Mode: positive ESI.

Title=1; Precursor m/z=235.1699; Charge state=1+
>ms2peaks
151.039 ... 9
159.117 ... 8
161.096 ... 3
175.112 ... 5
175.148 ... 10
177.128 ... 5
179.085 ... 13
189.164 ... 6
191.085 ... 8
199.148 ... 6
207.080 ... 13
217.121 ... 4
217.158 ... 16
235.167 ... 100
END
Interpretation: Mass differences fit H2O to 217.158, 2 H2O to 199.148, CH2O2 to 189.164, C2H4O2 to 175.148. Small ions: 159.117 C12H15+. No confident formula. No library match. Eluted at 454 s.

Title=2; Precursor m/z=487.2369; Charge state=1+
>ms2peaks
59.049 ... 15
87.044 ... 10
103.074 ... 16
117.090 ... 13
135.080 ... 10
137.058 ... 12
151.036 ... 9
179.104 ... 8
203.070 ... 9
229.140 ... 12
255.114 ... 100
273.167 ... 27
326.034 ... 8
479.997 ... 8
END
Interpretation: Small ions: 135.080 C9H11O+, 87.044 C4H7O2+, 59.049 C3H7O+. No confident formula. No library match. Eluted at 387 s.

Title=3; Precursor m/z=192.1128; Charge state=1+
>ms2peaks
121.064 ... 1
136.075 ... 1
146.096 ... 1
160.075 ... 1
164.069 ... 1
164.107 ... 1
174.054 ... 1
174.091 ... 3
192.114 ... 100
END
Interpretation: Small ions: 164.107 C10H14NO+, 146.096 C10H12N+, 136.075 C8H10NO+, 121.064 C8H9O+. No confident formula. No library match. Eluted at 91 s.

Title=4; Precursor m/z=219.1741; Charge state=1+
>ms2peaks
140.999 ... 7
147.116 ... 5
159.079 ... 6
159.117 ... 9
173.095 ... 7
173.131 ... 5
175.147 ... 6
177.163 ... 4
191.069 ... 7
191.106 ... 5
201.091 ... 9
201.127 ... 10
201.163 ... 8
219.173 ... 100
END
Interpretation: Mass differences fit H2O to 201.163, C2H2O to 177.163, C2H6O to 173.131. Peaks explained: 201.163 C15H21+, 175.147 C13H19+, 173.131 C13H17+, 159.117 C12H15+. Ion formula C15H23O+; adduct and structure open. Eluted at 907 s.

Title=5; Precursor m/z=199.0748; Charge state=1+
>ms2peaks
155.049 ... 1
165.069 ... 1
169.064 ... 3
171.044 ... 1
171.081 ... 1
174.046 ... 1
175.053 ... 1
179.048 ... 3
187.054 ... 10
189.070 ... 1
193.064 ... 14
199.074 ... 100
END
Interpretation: Mass differences fit CH2O to 169.064. Tentative composition C13H11O2+. This ion alone may not settle the call. Eluted at 375 s.

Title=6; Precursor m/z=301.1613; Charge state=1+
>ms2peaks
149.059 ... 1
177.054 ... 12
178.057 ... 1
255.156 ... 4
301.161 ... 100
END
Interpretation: Mass differences fit CH2O2 to 255.156. Tentative composition C13H26NaO6+. This ion alone may not settle the call. Eluted at 315 s.

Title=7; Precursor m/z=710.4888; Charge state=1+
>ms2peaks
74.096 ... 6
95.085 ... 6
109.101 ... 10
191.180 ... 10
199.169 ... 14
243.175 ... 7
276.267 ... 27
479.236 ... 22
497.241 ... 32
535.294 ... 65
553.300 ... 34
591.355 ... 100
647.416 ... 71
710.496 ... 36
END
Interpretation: Small ions: 109.101 C8H13+, 95.085 C7H11+, 74.096 C4H12N+. No confident formula. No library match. Eluted at 713 s.

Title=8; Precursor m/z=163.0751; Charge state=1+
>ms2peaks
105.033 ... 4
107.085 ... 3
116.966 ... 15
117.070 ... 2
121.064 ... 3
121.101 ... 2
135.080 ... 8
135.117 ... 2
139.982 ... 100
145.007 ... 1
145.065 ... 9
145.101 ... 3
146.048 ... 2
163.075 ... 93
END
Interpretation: Fragments: 145.065 C10H9O+, 135.080 C9H11O+, 105.033 C7H5O+. Ion formula C10H11O2+; adduct and structure open. Eluted at 890 s.

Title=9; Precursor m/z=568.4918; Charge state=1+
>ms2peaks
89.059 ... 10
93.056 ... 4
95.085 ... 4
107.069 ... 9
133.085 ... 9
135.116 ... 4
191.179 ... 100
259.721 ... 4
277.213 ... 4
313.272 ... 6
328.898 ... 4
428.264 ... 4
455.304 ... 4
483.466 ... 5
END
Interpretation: Ranked ion formulas (unconfirmed): C34H66NO5+, score 0.86. Assuming C34H66NO5+: assigned ions: 313.272 C19H37O3+, 191.179 C14H23+, 107.069 C4H11O3+. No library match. Eluted at 740 s.

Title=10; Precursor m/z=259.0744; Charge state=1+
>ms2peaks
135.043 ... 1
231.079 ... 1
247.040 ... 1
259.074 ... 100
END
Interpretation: Mass differences fit CO to 231.079. Tentative composition C18H11O2+. Eluted at 450 s.

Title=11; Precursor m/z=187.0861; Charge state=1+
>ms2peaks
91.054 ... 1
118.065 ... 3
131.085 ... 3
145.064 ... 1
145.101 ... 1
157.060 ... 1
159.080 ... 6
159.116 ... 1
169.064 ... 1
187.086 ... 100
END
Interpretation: Assigned ions: 145.064 C10H9O+, 131.085 C10H11+, 118.065 C8H8N+, 91.054 C7H7+. C11H11N2O+; most likely C11H10N2O as [M+H]+. No structure assigned. Eluted at 304 s.

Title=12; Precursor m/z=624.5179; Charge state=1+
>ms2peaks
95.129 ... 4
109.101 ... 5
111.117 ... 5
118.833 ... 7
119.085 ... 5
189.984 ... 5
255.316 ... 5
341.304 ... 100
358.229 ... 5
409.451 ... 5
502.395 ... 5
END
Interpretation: Fragments: 341.304 C21H41O3+, 119.085 C9H11+, 109.101 C8H13+. Tentative composition C37H70NO6+. Eluted at 726 s.

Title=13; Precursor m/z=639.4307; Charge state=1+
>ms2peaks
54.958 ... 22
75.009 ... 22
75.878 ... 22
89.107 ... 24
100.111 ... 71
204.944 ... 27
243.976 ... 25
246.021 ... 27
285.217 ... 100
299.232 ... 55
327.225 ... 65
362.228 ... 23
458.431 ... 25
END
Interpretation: Ion formula C33H59N4O8+; adduct and structure open. This scan alone may not settle the call. Eluted at 616 s.

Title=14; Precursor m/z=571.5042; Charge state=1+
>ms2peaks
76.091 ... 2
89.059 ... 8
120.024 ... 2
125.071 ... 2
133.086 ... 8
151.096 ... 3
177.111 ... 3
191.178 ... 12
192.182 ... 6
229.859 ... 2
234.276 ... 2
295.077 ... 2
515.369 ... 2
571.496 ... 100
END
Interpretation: Small ions: 151.096 C6H15O4+, 133.086 C6H13O3+, 89.059 C4H9O2+. No confident formula. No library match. Eluted at 762 s.

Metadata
Source given for the study: environmental samples
Instrument: LTQ Orbitrap Elite
Run details: material: sea spray aerosol on filter
Title: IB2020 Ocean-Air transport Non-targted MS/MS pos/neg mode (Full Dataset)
